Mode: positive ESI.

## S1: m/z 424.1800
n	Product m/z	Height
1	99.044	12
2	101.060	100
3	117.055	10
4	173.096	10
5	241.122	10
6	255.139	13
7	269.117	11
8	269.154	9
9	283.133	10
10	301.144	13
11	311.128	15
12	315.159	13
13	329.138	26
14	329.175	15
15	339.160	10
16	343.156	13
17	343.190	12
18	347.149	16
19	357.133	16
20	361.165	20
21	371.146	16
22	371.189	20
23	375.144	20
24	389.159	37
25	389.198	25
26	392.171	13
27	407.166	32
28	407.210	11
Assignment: Fragments with one fitting formula: 117.055 C5H9O3+, 101.060 C5H9O2+, 99.044 C5H7O2+. Retention time: 415 s.

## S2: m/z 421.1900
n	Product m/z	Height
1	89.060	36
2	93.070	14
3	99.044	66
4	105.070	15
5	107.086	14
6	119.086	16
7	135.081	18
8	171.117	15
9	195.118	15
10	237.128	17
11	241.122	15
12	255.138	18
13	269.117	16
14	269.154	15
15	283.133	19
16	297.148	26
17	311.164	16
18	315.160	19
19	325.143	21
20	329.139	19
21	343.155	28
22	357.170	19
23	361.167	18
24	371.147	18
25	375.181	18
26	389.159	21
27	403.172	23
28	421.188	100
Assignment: Fragments with one fitting formula: 171.117 C13H15+, 135.081 C9H11O+, 119.086 C9H11+, 107.086 C8H11+, 105.070 C8H9+, 99.044 C5H7O2+, 93.070 C7H9+, 89.060 C4H9O2+. Formula candidates: C21H30N2O5P+ (81% of fragment height). Retention time: 419 s.

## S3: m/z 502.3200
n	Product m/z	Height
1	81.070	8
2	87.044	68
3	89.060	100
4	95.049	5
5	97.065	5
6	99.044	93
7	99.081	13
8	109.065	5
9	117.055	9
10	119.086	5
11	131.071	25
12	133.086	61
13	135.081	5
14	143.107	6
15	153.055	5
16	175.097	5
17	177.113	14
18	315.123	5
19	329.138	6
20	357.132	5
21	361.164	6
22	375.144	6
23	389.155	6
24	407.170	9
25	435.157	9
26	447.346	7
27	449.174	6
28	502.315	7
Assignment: Formula candidates: C26H48NO6S+ (74% of fragment height). Assuming C26H48NO6S+: peaks explained: 175.097 C8H15O4+, 153.055 C8H9O3+, 143.107 C8H15O2+, 135.081 C9H11O+, 131.071 C6H11O3+, 119.086 C9H11+, 117.055 C5H9O3+, 109.065 C7H9O+, 99.081 C6H11O+, 99.044 C5H7O2+, 97.065 C6H9O+, 95.049 C6H7O+, 87.044 C4H7O2+, 81.070 C6H9+. Retention time: 420 s.

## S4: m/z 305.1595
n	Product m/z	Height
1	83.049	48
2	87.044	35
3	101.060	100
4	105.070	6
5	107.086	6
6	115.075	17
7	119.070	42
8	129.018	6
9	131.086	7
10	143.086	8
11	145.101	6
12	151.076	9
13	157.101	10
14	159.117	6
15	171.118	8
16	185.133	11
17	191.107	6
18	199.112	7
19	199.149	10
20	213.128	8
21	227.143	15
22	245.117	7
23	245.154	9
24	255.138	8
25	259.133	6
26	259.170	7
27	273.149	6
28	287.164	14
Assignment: Likely formula C14H24O7 ([M+H]+, ion C14H25O7+). Retention time: 425 s.
Fragment ions: 83.049 C5H7O+; 87.044 C4H7O2+; 101.060 C5H9O2+; 105.070 C8H9+; 107.086 C8H11+; 115.075 C6H11O2+; 119.070 C5H11O3+; 129.018 C5H5O4+; 131.086 C10H11+; 143.086 C11H11+; 145.101 C11H13+; 151.076 C9H11O2+; 157.101 C12H13+; 159.117 C12H15+; 171.118 C13H15+; 191.107 C12H15O2+

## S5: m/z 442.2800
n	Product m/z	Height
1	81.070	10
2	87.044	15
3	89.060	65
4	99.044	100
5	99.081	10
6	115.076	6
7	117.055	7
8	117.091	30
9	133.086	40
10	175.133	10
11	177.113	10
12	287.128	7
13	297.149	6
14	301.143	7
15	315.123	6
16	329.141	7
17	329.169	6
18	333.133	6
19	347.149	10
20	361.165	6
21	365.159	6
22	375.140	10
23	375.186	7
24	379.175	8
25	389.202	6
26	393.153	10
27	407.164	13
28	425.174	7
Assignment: Tentative composition C23H40NO7+. This spectrum alone may not be enough to confirm it. Retention time: 429 s.
Fragment ions: 81.070 C6H9+; 87.044 C4H7O2+; 89.060 C4H9O2+; 99.044 C5H7O2+; 99.081 C6H11O+; 115.076 C6H11O2+; 117.055 C5H9O3+; 117.091 C6H13O2+; 133.086 C6H13O3+; 175.133 C9H19O3+; 177.113 C8H17O4+

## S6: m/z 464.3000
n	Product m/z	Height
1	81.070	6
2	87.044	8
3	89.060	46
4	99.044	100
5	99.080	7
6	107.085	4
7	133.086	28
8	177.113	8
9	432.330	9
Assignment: Fragments with one fitting formula: 133.086 C6H13O3+, 99.080 C6H11O+, 99.044 C5H7O2+, 89.060 C4H9O2+, 87.044 C4H7O2+, 81.070 C6H9+. Formula candidates: C26H42NO6+ (73% of fragment height). Retention time: 433 s.

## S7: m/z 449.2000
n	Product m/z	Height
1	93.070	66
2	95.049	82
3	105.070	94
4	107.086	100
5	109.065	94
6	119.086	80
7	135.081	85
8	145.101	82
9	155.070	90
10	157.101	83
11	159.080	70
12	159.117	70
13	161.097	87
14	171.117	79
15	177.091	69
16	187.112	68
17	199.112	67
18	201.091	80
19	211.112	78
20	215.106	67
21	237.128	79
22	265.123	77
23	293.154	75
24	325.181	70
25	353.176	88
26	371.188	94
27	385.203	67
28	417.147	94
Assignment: Tentative composition C20H33O11+. A better scan would help confirm this. Retention time: 436 s.
Fragment ions: 93.070 C7H9+; 95.049 C6H7O+; 105.070 C8H9+; 107.086 C8H11+; 109.065 C7H9O+; 119.086 C9H11+; 135.081 C9H11O+; 145.101 C11H13+; 155.070 C8H11O3+; 157.101 C12H13+; 159.080 C11H11O+; 159.117 C12H15+; 161.097 C11H13O+; 171.117 C13H15+; 177.091 C11H13O2+; 187.112 C13H15O+; 199.112 C14H15O+; 201.091 C13H13O2+; 211.112 C15H15O+; 215.106 C14H15O2+; 237.128 C17H17O+
Candidates for C20H32O11 [M+H]+, with the chance of each: CC(O)CC(=O)OC(C)CC(=O)OC(C)CC(=O)OC(C)CC(=O)OC(C)CC(=O)O 0.17; other 0.83

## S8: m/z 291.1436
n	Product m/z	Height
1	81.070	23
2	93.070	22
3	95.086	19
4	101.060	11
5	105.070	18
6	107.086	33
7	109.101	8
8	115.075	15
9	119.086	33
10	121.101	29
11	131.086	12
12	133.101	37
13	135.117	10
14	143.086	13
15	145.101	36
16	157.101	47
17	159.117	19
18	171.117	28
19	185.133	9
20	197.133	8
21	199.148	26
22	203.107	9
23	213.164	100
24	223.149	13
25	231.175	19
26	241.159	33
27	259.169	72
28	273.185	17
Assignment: Likely formula C13H22O7 ([M+H]+, ion C13H23O7+). A better scan would help confirm this. Retention time: 451 s.
Fragment ions: 81.070 C6H9+; 93.070 C7H9+; 95.086 C7H11+; 101.060 C5H9O2+; 105.070 C8H9+; 107.086 C8H11+; 109.101 C8H13+; 115.075 C6H11O2+; 119.086 C9H11+; 121.101 C9H13+; 131.086 C10H11+; 133.101 C10H13+; 135.117 C10H15+; 143.086 C11H11+; 145.101 C11H13+; 157.101 C12H13+; 159.117 C12H15+

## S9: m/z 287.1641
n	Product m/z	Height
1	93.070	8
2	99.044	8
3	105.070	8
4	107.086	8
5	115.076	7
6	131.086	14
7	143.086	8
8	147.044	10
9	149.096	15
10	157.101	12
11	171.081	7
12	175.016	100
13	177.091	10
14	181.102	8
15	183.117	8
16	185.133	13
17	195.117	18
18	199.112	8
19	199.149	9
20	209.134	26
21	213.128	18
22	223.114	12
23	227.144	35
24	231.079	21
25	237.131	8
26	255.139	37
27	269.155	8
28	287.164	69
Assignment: The ion is C18H23O3+. Retention time: 454 s.
Fragment ions: 93.070 C7H9+; 99.044 C5H7O2+; 105.070 C8H9+; 107.086 C8H11+; 115.076 C6H11O2+; 131.086 C10H11+; 143.086 C11H11+; 147.044 C9H7O2+; 149.096 C10H13O+; 157.101 C12H13+; 171.081 C12H11O+; 177.091 C11H13O2+; 181.102 C14H13+; 183.117 C14H15+; 185.133 C14H17+; 195.117 C15H15+; 199.112 C14H15O+; 199.149 C15H19+; 209.134 C16H17+; 213.128 C15H17O+; 227.144 C16H19O+; 255.139 C17H19O2+; 269.155 C18H21O2+; 287.164 C18H23O3+ precursor

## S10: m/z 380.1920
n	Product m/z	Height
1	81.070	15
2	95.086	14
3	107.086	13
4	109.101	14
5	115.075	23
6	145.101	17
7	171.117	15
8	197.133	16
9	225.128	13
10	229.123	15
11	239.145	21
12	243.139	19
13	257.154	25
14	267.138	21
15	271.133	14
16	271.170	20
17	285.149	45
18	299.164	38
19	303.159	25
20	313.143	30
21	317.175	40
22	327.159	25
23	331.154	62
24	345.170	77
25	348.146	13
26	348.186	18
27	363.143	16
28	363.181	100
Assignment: Tentative composition C16H30NO9+. Another ion of the same compound would help confirm this. Some main peaks are unassigned, so the spectrum may be mixed. Retention time: 459 s.

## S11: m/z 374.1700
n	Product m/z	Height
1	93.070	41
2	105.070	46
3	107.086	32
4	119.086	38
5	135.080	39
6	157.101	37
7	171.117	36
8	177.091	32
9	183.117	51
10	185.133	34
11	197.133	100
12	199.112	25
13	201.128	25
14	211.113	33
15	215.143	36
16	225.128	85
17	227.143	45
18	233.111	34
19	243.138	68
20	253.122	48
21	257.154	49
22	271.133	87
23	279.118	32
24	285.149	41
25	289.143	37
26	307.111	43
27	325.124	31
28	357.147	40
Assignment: Fragments with one fitting formula: 171.117 C13H15+, 157.101 C12H13+, 135.080 C9H11O+, 119.086 C9H11+, 107.086 C8H11+, 105.070 C8H9+, 93.070 C7H9+. Formula candidates: C19H24N3O5+ (91% of fragment height). Retention time: 464 s.

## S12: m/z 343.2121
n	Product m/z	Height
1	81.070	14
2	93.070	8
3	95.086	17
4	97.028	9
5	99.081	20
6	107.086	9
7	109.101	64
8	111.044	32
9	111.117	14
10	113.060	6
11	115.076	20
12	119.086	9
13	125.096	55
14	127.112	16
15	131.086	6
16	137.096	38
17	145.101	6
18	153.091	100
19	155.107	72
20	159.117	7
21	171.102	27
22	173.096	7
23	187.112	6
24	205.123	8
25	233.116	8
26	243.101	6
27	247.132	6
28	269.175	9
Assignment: Likely formula C18H30O6 ([M+H]+, ion C18H31O6+). Retention time: 490 s.
Fragment ions: 81.070 C6H9+; 93.070 C7H9+; 95.086 C7H11+; 97.028 C5H5O2+; 99.081 C6H11O+; 107.086 C8H11+; 109.101 C8H13+; 111.044 C6H7O2+; 111.117 C8H15+; 113.060 C6H9O2+; 115.076 C6H11O2+; 119.086 C9H11+; 125.096 C8H13O+; 127.112 C8H15O+; 131.086 C10H11+; 137.096 C9H13O+; 145.101 C11H13+; 153.091 C9H13O2+; 155.107 C9H15O2+; 159.117 C12H15+; 171.102 C9H15O3+; 173.096 C12H13O+; 187.112 C13H15O+; 269.175 C15H25O4+

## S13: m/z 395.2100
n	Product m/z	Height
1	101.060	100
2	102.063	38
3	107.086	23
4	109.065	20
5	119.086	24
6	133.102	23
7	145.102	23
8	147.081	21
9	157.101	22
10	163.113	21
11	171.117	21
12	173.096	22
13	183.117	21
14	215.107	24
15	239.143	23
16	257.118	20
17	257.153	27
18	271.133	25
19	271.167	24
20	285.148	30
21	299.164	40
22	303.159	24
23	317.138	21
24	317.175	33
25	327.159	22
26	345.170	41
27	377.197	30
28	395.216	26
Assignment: Fragments with one fitting formula: 171.117 C13H15+, 163.113 C11H15O+, 157.101 C12H13+, 145.102 C11H13+, 133.102 C10H13+, 119.086 C9H11+, 109.065 C7H9O+, 107.086 C8H11+, 101.060 C5H9O2+. Retention time: 500 s.

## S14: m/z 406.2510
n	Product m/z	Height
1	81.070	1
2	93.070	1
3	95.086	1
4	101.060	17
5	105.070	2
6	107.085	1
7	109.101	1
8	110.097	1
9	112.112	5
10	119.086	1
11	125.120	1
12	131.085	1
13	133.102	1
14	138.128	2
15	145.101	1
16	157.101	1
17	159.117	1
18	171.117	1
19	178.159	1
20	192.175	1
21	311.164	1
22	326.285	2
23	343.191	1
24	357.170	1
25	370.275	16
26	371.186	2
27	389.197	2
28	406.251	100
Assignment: Mass differences fit HCl to 370.275, HPO3 to 326.285. Fragments with one fitting formula: 171.117 C13H15+, 159.117 C12H15+, 157.101 C12H13+, 145.101 C11H13+, 138.128 C9H16N+, 133.102 C10H13+, 131.085 C10H11+, 119.086 C9H11+, 112.112 C7H14N+, 110.097 C7H12N+, 109.101 C8H13+, 107.085 C8H11+, 105.070 C8H9+, 101.060 C5H9O2+, 95.086 C7H11+, 93.070 C7H9+, 81.070 C6H9+. Formula candidates: C24H37ClNO2+ (90% of fragment height). Retention time: 515 s.

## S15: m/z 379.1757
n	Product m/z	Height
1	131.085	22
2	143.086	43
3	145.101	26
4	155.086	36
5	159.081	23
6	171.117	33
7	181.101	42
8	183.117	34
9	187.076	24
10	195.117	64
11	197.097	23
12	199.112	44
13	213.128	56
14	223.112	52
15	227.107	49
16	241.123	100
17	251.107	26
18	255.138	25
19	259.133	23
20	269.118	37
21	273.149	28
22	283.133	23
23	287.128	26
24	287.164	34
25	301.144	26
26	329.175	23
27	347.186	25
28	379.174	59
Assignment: Likely formula C20H26O7 ([M+H]+, ion C20H27O7+). Retention time: 520 s.
Fragment ions: 131.085 C10H11+; 143.086 C11H11+; 145.101 C11H13+; 155.086 C12H11+; 159.081 C11H11O+; 171.117 C13H15+; 181.101 C14H13+; 183.117 C14H15+; 187.076 C12H11O2+; 195.117 C15H15+; 197.097 C14H13O+; 199.112 C14H15O+; 213.128 C15H17O+; 227.107 C15H15O2+; 241.123 C16H17O2+; 251.107 C17H15O2+; 255.138 C17H19O2+; 259.133 C16H19O3+; 269.118 C17H17O3+; 273.149 C17H21O3+; 283.133 C18H19O3+; 287.128 C17H19O4+; 287.164 C18H23O3+; 301.144 C18H21O4+; 379.174 C20H27O7+ precursor
Candidates for C20H26O7 [M+H]+, with the chance of each: COC(=O)CC1OC(=O)C=C2C3(C)CCCC(C)(C(C)=O)C3C(O)C3OC213 0.16; other 0.84

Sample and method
Source given for the study: environmental samples
MS platform: Q Exactive
Material: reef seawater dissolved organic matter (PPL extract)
Extract: solid-phase extraction (PPL)
Setting: coral reef, Moorea
Title: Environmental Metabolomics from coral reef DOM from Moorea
